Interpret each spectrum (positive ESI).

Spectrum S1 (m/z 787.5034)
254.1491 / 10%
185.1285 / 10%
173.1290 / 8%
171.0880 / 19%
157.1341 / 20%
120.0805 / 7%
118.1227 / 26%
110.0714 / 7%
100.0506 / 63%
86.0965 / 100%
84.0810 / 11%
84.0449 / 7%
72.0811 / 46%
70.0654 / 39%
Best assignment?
By mass alone: 173.1290 C8H17N2O2+, 157.1341 C8H17N2O+, 120.0805 C8H10N+, 118.1227 C6H16NO+, 110.0714 C5H8N3+, 100.0506 C3H6N3O+, 86.0965 C5H12N+, 84.0810 C5H10N+, 84.0449 C4H6NO+, 72.0811 C4H10N+, 70.0654 C4H8N+. Often a marker: 86.0965 (leucine or isoleucine immonium), 70.0654 (proline immonium); isomers are possible. Formula: undetermined. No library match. RT 230 s.

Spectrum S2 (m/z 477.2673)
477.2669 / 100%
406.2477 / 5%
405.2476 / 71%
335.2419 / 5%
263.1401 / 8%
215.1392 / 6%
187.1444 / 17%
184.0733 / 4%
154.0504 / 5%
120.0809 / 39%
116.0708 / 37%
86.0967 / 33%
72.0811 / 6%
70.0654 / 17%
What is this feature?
By mass alone: 154.0504 C7H8NO3+, 120.0809 C8H10N+, 116.0708 C5H10NO2+, 86.0967 C5H12N+, 72.0811 C4H10N+, 70.0654 C4H8N+. Often a marker: 120.0809 (phenylalanine immonium), 70.0654 (proline immonium); isomers are possible. Formula: undetermined. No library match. RT 226 s.

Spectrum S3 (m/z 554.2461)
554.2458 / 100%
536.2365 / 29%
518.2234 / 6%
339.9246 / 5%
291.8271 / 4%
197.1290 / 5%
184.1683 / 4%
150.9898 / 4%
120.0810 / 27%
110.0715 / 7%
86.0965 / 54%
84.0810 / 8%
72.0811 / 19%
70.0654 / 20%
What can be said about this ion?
Mass differences fit H2O to 536.2365. By mass alone: 120.0810 C8H10N+, 110.0715 C5H8N3+, 86.0965 C5H12N+, 84.0810 C5H10N+, 72.0811 C4H10N+, 70.0654 C4H8N+. Often a marker: 120.0810 (phenylalanine immonium), 86.0965 (leucine or isoleucine immonium), 70.0654 (proline immonium); isomers are possible. Candidate ion formulas, none certain: C30H34F2N3O5+ (86% of fragment height). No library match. RT 227 s.

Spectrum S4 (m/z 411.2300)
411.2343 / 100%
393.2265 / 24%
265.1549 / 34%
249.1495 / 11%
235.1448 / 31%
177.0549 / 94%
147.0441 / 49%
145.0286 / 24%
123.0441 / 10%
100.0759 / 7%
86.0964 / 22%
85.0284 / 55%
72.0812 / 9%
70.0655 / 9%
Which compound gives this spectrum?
By mass alone: 123.0441 C7H7O2+, 100.0759 C5H10NO+, 86.0964 C5H12N+, 85.0284 C4H5O2+, 72.0812 C4H10N+, 70.0655 C4H8N+. Often a marker: 86.0964 (leucine or isoleucine immonium); isomers are possible. Candidate ion formulas, none certain: C21H35N2O4S+ (94% of fragment height). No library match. RT 226 s.

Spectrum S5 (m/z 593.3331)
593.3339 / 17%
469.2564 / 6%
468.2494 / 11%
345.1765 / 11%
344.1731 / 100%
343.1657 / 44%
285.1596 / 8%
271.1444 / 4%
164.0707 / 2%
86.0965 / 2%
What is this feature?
C33H45N4O6+; most likely C33H44N4O6 as [M+H]+. No structure assigned. Class: Tetrapyrroles and derivatives. RT 227 s.
Ranked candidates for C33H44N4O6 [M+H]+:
- CCC1=C(C)C(Cc2[nH]c(C=C3N=C(CC4NC(=O)C(C)C4CC)C(C)=C3CCC(=O)O)c(CCC(=O)O)c2C)NC1=O (in silico): 0.16
- something else: 0.84
Annotated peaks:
- 593.3339 precursor
- 468.2494 C26H34N3O5+
- 344.1731 C19H24N2O4+•
- 343.1657 C19H23N2O4+
- 285.1596 C17H21N2O2+

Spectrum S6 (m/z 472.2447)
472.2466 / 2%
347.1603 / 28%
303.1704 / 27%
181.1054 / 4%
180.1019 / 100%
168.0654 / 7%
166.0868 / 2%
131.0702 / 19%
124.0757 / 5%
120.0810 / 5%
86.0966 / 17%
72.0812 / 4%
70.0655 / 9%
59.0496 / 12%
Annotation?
Best ion formula, uncertain: C25H34N3O6+. This ion alone may not settle the call. RT 224 s.
Annotated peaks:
- 472.2466 precursor
- 347.1603 C18H23N2O5+
- 303.1704 C17H23N2O3+
- 180.1019 C10H14NO2+
- 168.0654 C8H10NO3+
- 131.0702 C6H11O3+
- 124.0757 C7H10NO+
- 120.0810 C8H10N+
- 86.0966 C5H12N+
- 70.0655 C4H8N+
- 59.0496 C3H7O+

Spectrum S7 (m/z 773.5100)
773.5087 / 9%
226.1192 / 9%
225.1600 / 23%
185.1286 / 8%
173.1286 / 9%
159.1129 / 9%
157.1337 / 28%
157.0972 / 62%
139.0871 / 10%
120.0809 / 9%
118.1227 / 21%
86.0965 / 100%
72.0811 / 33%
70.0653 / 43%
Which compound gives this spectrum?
By mass alone: 173.1286 C8H17N2O2+, 159.1129 C7H15N2O2+, 157.1337 C8H17N2O+, 157.0972 C7H13N2O2+, 139.0871 C7H11N2O+, 120.0809 C8H10N+, 118.1227 C6H16NO+, 86.0965 C5H12N+, 72.0811 C4H10N+, 70.0653 C4H8N+. Often a marker: 86.0965 (leucine or isoleucine immonium), 70.0653 (proline immonium); isomers are possible. Formula: undetermined. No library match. RT 228 s.

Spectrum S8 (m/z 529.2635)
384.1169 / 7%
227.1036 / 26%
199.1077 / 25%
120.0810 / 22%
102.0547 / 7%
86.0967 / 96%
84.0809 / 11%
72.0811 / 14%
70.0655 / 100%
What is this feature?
C25H38N4NaO7+; most likely C25H38N4O7 as [M+Na]+. No structure assigned. This ion alone may not settle the call. RT 226 s.
Annotated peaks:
- 384.1169 C17H19N3NaO6+
- 199.1077 C9H15N2O3+
- 120.0810 C8H10N+
- 102.0547 C4H8NO2+
- 86.0967 C5H12N+
- 84.0809 C5H10N+
- 72.0811 C4H10N+
- 70.0655 C4H8N+

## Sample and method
Species: Mus musculus
MS platform: Q Exactive
Method: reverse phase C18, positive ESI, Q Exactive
Extract: methanol-water (1:1)
Data set: ABX 3D Mouse Plates 1-16
MassIVE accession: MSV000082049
